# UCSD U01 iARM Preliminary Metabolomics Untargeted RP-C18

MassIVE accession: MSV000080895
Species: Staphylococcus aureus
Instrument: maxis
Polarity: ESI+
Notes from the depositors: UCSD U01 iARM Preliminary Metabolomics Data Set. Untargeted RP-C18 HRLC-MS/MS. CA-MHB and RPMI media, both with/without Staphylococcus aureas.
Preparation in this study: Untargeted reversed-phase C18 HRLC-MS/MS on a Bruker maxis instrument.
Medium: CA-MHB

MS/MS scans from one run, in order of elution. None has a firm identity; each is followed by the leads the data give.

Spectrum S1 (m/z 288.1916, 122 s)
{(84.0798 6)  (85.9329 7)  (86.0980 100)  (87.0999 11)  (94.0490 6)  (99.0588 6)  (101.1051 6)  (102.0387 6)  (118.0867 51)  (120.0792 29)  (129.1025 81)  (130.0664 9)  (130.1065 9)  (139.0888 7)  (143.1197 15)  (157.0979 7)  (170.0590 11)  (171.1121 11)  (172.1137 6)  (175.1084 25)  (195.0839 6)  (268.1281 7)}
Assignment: Likely formula C13H25N3O4 ([M+H]+, ion C13H26N3O4+). Class: Polypeptides.
Annotated peaks: 175.1084: C7H15N2O3+ | 172.1137: C12H14N+ | 171.1121: C8H15N2O2+ | 157.0979: C7H13N2O2+ | 143.1197: C7H15N2O+ | 139.0888: C7H11N2O+ | 130.0664: C9H8N+ | 129.1025: C6H13N2O+ | 118.0867: C5H12NO2+ | 94.0490: C2H8NO3+ | 86.0980: C5H12N+ | 84.0798: C5H10N+
Ranked candidates for C13H25N3O4 [M+H]+: 0.13 Ile-Gly-Val, CCC(C)C(N)C(=O)NCC(=O)NC(C(=O)O)C(C)C | 0.11 Leu-Gly-Val, CC(C)CC(N)C(=O)NCC(=O)NC(C(=O)O)C(C)C | 0.76 none of these

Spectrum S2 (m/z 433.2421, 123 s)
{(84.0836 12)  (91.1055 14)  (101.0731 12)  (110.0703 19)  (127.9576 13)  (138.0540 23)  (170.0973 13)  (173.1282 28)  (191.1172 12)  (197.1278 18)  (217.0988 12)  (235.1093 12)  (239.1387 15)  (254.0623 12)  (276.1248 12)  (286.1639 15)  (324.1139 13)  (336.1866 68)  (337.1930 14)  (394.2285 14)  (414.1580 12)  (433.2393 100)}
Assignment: Ion formula probably C20H34N4NaO5+. Another ion of the same compound would help confirm this.
Annotated peaks: 433.2393: C20H34N4NaO5+ precursor | 394.2285: C18H33N3NaO5+ | 173.1282: C8H17N2O2+ | 170.0973: C12H12N+ | 101.0731: C4H9N2O+

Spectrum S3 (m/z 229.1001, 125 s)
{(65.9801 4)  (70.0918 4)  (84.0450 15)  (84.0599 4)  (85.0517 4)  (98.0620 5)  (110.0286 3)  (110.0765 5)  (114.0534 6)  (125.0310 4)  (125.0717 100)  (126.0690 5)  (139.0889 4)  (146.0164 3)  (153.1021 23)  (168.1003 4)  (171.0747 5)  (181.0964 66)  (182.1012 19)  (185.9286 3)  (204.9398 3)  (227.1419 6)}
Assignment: [M+H]+ of C10H16N2O2S; a weak lead is cyclo(methionylpropyl), CSCCC1NC(=O)C2CCCN2C1=O or something close to it.
Annotated peaks: 181.0964: C9H13N2O2+ | 153.1021: C8H13N2O+ | 125.0717: C6H9N2O+ | 98.0620: C5H8NO+ | 84.0450: C4H6NO+
Ranked candidates for C10H16N2O2S [M+H]+: 0.53 cyclo(methionylpropyl), CSCCC1NC(=O)C2CCCN2C1=O | 0.47 none of these

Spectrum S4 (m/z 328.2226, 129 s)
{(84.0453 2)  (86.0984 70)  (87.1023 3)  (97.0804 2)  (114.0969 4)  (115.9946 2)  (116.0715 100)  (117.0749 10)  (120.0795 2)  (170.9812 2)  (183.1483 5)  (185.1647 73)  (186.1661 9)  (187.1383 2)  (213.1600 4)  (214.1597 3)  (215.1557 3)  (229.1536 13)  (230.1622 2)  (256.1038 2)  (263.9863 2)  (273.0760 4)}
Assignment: [M+H]+ of C16H29N3O4; a weak lead is Leu-Val-Pro, CC(C)CC(N)C(=O)NC(C(=O)N1CCCC1C(=O)O)C(C)C or something close to it. Class: Carboxylic acids and derivatives.
Annotated peaks: 229.1536: C11H21N2O3+ | 213.1600: C11H21N2O2+ | 185.1647: C10H21N2O+ | 183.1483: C10H19N2O+ | 116.0715: C5H10NO2+ | 86.0984: C5H12N+
Ranked candidates for C16H29N3O4 [M+H]+: 0.10 Ile-Val-Pro, CCC(C)C(N)C(=O)NC(C(=O)N1CCCC1C(=O)O)C(C)C | 0.08 Val-Ile-Pro, CCC(C)C(NC(=O)C(N)C(C)C)C(=O)N1CCCC1C(=O)O | 0.06 Leu-Val-Pro, CC(C)CC(N)C(=O)NC(C(=O)N1CCCC1C(=O)O)C(C)C | 0.04 Val-Leu-Pro, CC(C)CC(NC(=O)C(N)C(C)C)C(=O)N1CCCC1C(=O)O | 0.72 none of these

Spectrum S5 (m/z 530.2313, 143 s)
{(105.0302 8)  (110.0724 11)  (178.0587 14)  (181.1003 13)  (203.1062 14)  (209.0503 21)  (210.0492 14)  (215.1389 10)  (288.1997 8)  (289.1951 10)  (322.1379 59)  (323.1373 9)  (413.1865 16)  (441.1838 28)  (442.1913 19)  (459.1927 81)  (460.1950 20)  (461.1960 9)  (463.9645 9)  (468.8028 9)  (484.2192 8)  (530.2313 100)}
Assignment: Likely formula C22H33N7O7 ([M+Na]+, ion C22H33N7NaO7+). Another ion of the same compound would help confirm this.
Annotated peaks: 530.2313: C22H33N7NaO7+ precursor | 441.1838: C19H26N6NaO5+ | 413.1865: C21H25N4O5+ | 110.0724: C5H8N3+

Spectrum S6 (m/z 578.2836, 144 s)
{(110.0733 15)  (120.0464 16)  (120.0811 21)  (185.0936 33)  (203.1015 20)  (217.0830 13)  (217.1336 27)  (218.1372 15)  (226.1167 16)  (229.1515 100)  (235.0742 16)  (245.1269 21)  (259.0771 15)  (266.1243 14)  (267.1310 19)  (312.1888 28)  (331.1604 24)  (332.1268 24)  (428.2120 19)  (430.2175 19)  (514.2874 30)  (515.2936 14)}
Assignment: Likely formula C24H43N5O9S ([M+H]+, ion C24H44N5O9S+).
Annotated peaks: 229.1515: C10H21N4S+ | 226.1167: C5H16N5O5+ | 217.1336: C13H17N2O+ | 217.0830: C8H13N2O5+ | 185.0936: C8H13N2O3+ | 120.0811: C8H10N+

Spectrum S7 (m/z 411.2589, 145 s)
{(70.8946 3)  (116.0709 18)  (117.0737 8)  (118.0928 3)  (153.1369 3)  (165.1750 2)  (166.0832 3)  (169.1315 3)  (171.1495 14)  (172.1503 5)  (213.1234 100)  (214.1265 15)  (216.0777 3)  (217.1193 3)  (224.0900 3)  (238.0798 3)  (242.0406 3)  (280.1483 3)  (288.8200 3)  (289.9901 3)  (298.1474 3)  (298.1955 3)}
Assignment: Likely CC(C)C(N)C(=O)NC(C(=O)N1CCCC1C(=O)N1CCCC1C(=O)O)C(C)C or a close isomer (C20H34N4O5, [M+H]+).
Annotated peaks: 213.1234: C10H17N2O3+ | 171.1495: C9H19N2O+ | 116.0709: C5H10NO2+
Ranked candidates for C20H34N4O5 [M+H]+: 0.73 CC(C)C(N)C(=O)NC(C(=O)N1CCCC1C(=O)N1CCCC1C(=O)O)C(C)C | 0.27 none of these

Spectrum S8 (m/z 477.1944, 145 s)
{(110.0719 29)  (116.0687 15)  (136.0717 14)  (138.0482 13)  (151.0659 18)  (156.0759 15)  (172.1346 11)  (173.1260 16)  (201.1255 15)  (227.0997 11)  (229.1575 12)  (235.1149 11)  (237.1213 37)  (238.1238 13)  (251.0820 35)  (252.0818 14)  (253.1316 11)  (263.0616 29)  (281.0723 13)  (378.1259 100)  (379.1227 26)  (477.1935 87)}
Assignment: Likely formula C20H30N4O8 ([M+Na]+, ion C20H30N4NaO8+). This scan alone may not settle the call.
Annotated peaks: 477.1935: C20H30N4NaO8+ precursor | 378.1259: C15H21N3NaO7+ | 172.1346: C9H18NO2+ | 136.0717: C3H10N3O3+ | 110.0719: C5H8N3+
Ranked candidates for C20H30N4O8 [M+Na]+: 0.17 CC(C)C(NC(=O)C1CCCN1C(=O)C(CCC(=O)O)NC(=O)C1CCC(=O)N1)C(=O)O (in silico) | 0.83 none of these

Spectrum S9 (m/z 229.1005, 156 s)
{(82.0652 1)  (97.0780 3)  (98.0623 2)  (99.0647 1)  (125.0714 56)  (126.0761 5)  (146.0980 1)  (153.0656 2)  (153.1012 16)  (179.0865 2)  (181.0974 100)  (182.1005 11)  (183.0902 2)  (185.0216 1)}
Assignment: [M+H]+ of C10H16N2O2S; a weak lead is cyclo(methionylpropyl), CSCCC1NC(=O)C2CCCN2C1=O or something close to it.
Annotated peaks: 181.0974: C9H13N2O2+ | 153.1012: C8H13N2O+ | 125.0714: C6H9N2O+
Ranked candidates for C10H16N2O2S [M+H]+: 0.59 cyclo(methionylpropyl), CSCCC1NC(=O)C2CCCN2C1=O | 0.41 none of these

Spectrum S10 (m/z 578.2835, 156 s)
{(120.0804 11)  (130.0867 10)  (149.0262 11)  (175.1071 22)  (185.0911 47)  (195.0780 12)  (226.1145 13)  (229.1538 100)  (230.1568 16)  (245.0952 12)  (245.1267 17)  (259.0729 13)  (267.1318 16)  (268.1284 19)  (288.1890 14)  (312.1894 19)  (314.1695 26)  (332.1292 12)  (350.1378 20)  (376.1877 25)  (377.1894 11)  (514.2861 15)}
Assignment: Likely formula C24H43N5O9S ([M+H]+, ion C24H44N5O9S+).
Annotated peaks: 332.1292: C13H22N3O5S+ | 229.1538: C11H21N2O3+ | 195.0780: C9H11N2O3+ | 149.0262: C5H9O3S+ | 130.0867: C6H12NO2+ | 120.0804: C8H10N+

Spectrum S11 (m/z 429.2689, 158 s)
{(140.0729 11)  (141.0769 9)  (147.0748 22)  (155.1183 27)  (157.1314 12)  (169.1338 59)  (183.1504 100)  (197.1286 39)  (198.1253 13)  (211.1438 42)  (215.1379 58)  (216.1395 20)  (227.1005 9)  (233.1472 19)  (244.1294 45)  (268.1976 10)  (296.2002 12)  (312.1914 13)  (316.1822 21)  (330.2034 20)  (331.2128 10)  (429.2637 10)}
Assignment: The ion is C20H37N4O6+. Class: Polypeptides. This scan alone may not settle the call.
Annotated peaks: 330.2034: C15H28N3O5+ | 312.1914: C15H26N3O4+ | 244.1294: C10H18N3O4+ | 227.1005: C5H15N4O6+ | 215.1379: C10H19N2O3+ | 211.1438: C11H19N2O2+ | 198.1253: C9H16N3O2+ | 197.1286: C10H17N2O2+ | 183.1504: C10H19N2O+ | 169.1338: C9H17N2O+ | 155.1183: C8H15N2O+ | 141.0769: C5H9N4O+ | 140.0729: C7H10NO2+

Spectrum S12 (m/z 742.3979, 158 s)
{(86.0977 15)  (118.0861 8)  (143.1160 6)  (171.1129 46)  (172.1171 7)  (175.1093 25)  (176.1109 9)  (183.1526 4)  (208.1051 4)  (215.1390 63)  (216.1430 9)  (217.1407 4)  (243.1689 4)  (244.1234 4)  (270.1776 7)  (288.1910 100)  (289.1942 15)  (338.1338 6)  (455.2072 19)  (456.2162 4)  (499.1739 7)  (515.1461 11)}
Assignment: Small ions: 118.0861 C5H12NO2+, 86.0977 C5H12N+. Commonly read as 86.0977 (leucine or isoleucine immonium), though other structures fit. Formula: undetermined. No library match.

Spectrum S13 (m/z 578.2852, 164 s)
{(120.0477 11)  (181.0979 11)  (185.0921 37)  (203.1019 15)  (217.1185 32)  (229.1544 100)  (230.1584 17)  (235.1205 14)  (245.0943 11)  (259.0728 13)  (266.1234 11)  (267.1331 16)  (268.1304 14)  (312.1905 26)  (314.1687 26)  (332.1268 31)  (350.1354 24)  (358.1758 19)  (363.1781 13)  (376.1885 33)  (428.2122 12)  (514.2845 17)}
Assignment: Likely formula C24H43N5O9S ([M+H]+, ion C24H44N5O9S+).
Annotated peaks: 268.1304: C12H18N3O4+ | 229.1544: C11H21N2O3+ | 217.1185: C9H17N2O4+ | 185.0921: C8H13N2O3+ | 181.0979: C9H13N2O2+ | 120.0477: C4H10NOS+

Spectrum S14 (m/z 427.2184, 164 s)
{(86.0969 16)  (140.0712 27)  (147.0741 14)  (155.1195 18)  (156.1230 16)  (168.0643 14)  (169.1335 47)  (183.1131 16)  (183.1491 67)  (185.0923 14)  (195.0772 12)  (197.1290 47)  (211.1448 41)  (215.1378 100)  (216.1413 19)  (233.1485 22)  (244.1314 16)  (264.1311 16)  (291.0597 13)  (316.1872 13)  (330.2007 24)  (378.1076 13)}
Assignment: Ion formula probably C19H31N4O7+. This scan alone may not settle the call.
Annotated peaks: 330.2007: C15H28N3O5+ | 316.1872: C14H26N3O5+ | 233.1485: C10H21N2O4+ | 215.1378: C10H19N2O3+ | 211.1448: C11H19N2O2+ | 197.1290: C10H17N2O2+ | 195.0772: C9H11N2O3+ | 185.0923: C8H13N2O3+ | 183.1491: C10H19N2O+ | 183.1131: C9H15N2O2+ | 169.1335: C9H17N2O+ | 155.1195: C8H15N2O+ | 140.0712: C7H10NO2+ | 86.0969: C5H12N+

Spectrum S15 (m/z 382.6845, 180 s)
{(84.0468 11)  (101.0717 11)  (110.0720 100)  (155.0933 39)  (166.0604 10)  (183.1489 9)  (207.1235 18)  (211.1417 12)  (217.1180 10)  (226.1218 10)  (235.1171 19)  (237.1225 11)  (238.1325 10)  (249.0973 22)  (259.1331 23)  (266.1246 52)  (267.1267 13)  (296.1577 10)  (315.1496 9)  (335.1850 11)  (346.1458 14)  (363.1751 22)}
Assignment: Small ions: 101.0717 C4H9N2O+. Formula: undetermined. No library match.

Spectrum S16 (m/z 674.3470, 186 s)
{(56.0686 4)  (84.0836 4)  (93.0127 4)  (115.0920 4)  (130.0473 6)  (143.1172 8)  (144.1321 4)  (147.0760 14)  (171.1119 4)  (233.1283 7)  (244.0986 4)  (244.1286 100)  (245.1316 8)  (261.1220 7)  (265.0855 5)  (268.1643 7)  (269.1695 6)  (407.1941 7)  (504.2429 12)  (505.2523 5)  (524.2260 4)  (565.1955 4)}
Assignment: Ion formula probably C32H48N7O9+. This scan alone may not settle the call.
Annotated peaks: 505.2523: C26H37N2O8+ | 269.1695: C10H25N2O6+ | 233.1283: C13H17N2O2+ | 147.0760: C5H11N2O3+
Ranked candidates for C32H47N7O9 [M+H]+: 0.32 CC(N)C(=O)NC(C(=O)N1CCCC1C(=O)NC(Cc1ccc(O)cc1)C(=O)N1CCCC1C(=O)NC(CCC(N)=O)C(=O)O)C(C)C | 0.68 none of these

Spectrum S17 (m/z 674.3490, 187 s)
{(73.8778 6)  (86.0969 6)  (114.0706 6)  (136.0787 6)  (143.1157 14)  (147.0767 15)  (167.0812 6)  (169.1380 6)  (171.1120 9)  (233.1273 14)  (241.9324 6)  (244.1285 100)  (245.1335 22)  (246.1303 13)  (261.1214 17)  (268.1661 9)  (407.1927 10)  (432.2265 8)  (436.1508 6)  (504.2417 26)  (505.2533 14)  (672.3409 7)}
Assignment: Ion formula probably C32H48N7O9+.
Annotated peaks: 505.2533: C26H37N2O8+ | 436.1508: C18H22N5O8+ | 268.1661: C13H22N3O3+ | 167.0812: C8H11N2O2+ | 147.0767: C5H11N2O3+ | 86.0969: C5H12N+
Ranked candidates for C32H47N7O9 [M+H]+: 0.21 CC(N)C(=O)NC(C(=O)N1CCCC1C(=O)NC(Cc1ccc(O)cc1)C(=O)N1CCCC1C(=O)NC(CCC(N)=O)C(=O)O)C(C)C | 0.79 none of these

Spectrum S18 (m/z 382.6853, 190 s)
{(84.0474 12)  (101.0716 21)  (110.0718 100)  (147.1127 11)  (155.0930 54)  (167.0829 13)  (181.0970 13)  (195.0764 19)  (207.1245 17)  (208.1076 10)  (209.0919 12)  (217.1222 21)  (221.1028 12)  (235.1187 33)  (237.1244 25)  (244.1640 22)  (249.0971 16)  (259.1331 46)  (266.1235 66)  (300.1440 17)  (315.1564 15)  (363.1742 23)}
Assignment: Small ions: 101.0716 C4H9N2O+. Formula: undetermined. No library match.

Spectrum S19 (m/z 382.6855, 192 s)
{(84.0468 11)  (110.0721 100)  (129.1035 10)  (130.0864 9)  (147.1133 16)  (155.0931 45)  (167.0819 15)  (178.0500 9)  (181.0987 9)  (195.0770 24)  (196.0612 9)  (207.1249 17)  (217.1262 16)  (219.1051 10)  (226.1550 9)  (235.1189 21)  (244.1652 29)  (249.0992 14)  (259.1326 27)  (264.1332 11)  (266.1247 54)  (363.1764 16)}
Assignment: Formula: undetermined. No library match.

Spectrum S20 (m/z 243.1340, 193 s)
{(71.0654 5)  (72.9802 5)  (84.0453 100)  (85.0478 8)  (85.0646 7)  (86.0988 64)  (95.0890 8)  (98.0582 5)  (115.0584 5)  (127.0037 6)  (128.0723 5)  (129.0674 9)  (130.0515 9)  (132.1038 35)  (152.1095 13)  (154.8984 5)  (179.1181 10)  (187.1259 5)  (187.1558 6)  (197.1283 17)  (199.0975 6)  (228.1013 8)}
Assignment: Likely formula C11H18N2O4 ([M+H]+, ion C11H19N2O4+). Class: Carboxylic acids and derivatives. This scan alone may not settle the call.
Annotated peaks: 199.0975: C10H15O4+ | 197.1283: C10H17N2O2+ | 179.1181: C10H15N2O+ | 132.1038: C6H14NO2+ | 130.0515: C5H8NO3+ | 129.0674: C5H9N2O2+ | 128.0723: C6H10NO2+ | 127.0037: C5H3O4+ | 85.0646: C5H9O+ | 84.0453: C4H6NO+
Ranked candidates for C11H18N2O4 [M+H]+: 0.17 Pyroglutamylleucine, CC(C)CC(NC(=O)C1CCC(=O)N1)C(=O)O | 0.83 none of these

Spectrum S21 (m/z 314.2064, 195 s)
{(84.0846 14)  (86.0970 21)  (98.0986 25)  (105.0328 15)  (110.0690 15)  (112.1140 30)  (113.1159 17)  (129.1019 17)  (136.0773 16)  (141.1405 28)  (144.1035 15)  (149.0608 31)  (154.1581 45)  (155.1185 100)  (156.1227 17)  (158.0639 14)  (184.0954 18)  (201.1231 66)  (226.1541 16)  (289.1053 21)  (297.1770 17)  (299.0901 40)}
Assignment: The ion is C15H28N3O4+. Class: Carboxylic acids and derivatives. This scan alone may not settle the call.
Annotated peaks: 226.1541: C11H20N3O2+ | 201.1231: C9H17N2O3+ | 184.0954: C9H14NO3+ | 155.1185: C8H15N2O+ | 154.1581: C10H20N+ | 149.0608: C9H9O2+ | 144.1035: C7H14NO2+ | 141.1405: C8H17N2+ | 136.0773: C8H10NO+ | 129.1019: C6H13N2O+ | 112.1140: C7H14N+ | 105.0328: C7H5O+ | 98.0986: C6H12N+ | 86.0970: C5H12N+

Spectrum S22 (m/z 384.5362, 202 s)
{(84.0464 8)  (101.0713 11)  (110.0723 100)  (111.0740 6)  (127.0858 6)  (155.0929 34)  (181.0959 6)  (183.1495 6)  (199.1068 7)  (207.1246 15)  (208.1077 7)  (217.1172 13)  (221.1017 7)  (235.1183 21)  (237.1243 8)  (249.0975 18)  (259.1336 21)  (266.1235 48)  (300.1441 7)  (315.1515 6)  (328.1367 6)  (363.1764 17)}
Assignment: Small ions: 101.0713 C4H9N2O+, 84.0464 C4H6NO+. Formula: undetermined. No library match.
